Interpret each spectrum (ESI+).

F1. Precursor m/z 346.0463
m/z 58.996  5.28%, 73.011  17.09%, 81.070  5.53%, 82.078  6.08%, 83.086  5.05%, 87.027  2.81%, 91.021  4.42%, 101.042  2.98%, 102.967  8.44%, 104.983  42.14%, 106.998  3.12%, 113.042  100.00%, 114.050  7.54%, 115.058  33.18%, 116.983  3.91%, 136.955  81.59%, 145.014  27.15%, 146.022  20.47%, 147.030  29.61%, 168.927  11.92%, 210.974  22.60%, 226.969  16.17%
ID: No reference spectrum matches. No formula scored well. Eluted at 10.7 min.

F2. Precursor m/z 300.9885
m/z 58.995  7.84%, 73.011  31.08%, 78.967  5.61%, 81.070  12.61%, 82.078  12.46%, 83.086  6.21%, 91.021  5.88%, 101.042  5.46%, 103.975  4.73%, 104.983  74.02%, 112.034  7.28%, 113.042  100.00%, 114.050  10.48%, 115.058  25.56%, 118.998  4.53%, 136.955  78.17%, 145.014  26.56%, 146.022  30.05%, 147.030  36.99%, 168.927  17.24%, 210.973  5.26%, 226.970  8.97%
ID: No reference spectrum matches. No formula scored well. Eluted at 10.9 min.

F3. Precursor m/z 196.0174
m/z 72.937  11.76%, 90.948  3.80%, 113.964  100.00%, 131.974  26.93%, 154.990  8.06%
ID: Likely inorganic or metal-containing ion. Estimated probability 0.80. Eluted at 11.1 min.

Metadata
Instrument: Q Exactive
Material: Onions
Method: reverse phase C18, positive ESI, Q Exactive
Extract: methanol-water 1:1
Data set: Burger ingredients common human diet
Tags: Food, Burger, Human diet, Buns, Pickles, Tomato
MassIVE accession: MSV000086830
